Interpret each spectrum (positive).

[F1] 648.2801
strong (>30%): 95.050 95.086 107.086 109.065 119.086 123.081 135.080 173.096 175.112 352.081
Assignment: Ion formula probably C36H42NO10+. (p = 0.81). RT = 11.9 min.
Peak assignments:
  m/z 95.050 C6H7O+
  m/z 95.086 C7H11+
  m/z 107.086 C8H11+
  m/z 109.065 C7H9O+
  m/z 119.086 C9H11+
  m/z 123.081 C8H11O+
  m/z 135.080 C9H11O+
  m/z 173.096 C12H13O+
  m/z 175.112 C12H15O+
  m/z 352.081 C19H14NO6+

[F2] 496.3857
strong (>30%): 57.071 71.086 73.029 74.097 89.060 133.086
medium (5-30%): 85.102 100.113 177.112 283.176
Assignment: Low-mass fragments fit 133.086 C6H13O3+, 100.113 C6H14N+, 89.060 C4H9O2+, 85.102 C6H13+, 74.097 C4H12N+, 73.029 C3H5O2+, 71.086 C5H11+, 57.071 C4H9+. Often a marker: 133.086 (polyethylene glycol unit), 89.060 (polyethylene glycol unit); isomers are possible. RT = 10.8 min

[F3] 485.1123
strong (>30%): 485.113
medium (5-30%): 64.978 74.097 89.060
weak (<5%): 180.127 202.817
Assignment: Low-mass fragments fit 89.060 C4H9O2+, 74.097 C4H12N+. Often a marker: 89.060 (polyethylene glycol unit); isomers are possible. RT = 10.6 min

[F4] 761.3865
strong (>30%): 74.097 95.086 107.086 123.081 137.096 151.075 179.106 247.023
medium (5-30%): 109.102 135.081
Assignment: Low-mass fragments fit 137.096 C9H13O+, 135.081 C9H11O+, 123.081 C8H11O+, 109.102 C8H13+, 107.086 C8H11+, 95.086 C7H11+, 74.097 C4H12N+. RT = 11.3 min

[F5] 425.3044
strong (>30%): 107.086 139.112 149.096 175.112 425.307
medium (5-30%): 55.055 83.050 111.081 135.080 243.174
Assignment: Ion formula probably C28H41O3+. (p = 0.70). RT = 11.5 min.
Peak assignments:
  m/z 55.055 C4H7+
  m/z 83.050 C5H7O+
  m/z 107.086 C8H11+
  m/z 111.081 C7H11O+
  m/z 135.080 C9H11O+
  m/z 139.112 C9H15O+
  m/z 149.096 C10H13O+
  m/z 175.112 C12H15O+
  m/z 243.174 C17H23O+
  m/z 425.307 C28H41O3+ precursor

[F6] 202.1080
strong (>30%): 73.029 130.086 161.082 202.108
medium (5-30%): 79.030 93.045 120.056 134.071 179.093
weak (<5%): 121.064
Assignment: The ion is C10H12N5+. A better scan would help confirm this. RT = 11.2 min

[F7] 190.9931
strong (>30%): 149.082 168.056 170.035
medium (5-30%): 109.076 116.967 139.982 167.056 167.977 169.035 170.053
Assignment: No confident match or formula. RT = 14.1 min

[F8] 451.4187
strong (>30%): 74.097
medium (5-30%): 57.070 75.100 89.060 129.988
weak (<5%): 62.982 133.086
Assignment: Low-mass fragments fit 89.060 C4H9O2+, 74.097 C4H12N+, 57.070 C4H9+. RT = 10.8 min

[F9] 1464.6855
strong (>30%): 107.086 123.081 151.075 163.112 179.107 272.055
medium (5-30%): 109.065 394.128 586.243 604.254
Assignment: Low-mass fragments fit 163.112 C11H15O+, 123.081 C8H11O+, 109.065 C7H9O+, 107.086 C8H11+. RT = 11.2 min

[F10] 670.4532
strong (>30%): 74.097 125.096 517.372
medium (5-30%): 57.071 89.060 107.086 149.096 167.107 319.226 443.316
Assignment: Ion formula probably C36H64NO10+. (p = 0.66). RT = 11.1 min.
Peak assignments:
  m/z 57.071 C4H9+
  m/z 107.086 C8H11+
  m/z 125.096 C8H13O+
  m/z 149.096 C10H13O+
  m/z 167.107 C10H15O2+
  m/z 319.226 C20H31O3+
  m/z 517.372 C28H53O8+

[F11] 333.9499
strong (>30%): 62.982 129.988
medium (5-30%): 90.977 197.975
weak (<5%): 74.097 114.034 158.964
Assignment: Likely inorganic or metal-containing ion. (p = 0.80). RT = 12.3 min

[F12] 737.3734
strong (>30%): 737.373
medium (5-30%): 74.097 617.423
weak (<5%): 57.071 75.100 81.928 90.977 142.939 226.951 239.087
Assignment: Low-mass fragments fit 74.097 C4H12N+, 57.071 C4H9+. RT = 13.8 min

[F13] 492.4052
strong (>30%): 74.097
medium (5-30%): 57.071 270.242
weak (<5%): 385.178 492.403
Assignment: Formula candidates: C30H54NO4+ 0.76. If right, neutral C30H53NO4, [M+H]+. If C30H54NO4+: peaks explained: 270.242 C16H32NO2+, 74.097 C4H12N+, 57.071 C4H9+. RT = 11.8 min

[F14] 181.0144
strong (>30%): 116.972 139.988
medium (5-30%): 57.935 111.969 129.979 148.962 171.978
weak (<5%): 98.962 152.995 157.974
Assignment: Likely inorganic or metal-containing ion. (p = 0.80). RT = 14.0 min

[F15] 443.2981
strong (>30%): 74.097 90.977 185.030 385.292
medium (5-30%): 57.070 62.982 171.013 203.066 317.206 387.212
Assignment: Low-mass fragments fit 74.097 C4H12N+, 57.070 C4H9+. RT = 10.5 min

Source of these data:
Instrument: Q Exactive HF
Preparation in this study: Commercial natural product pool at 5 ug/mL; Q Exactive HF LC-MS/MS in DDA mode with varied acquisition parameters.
Sample: dose: 5 ug/mL; material: commercial natural products pool; method: DDA, AGC target 5E6
Data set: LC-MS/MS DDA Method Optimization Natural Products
Tags: Natural compounds, Parameters, DDA
MassIVE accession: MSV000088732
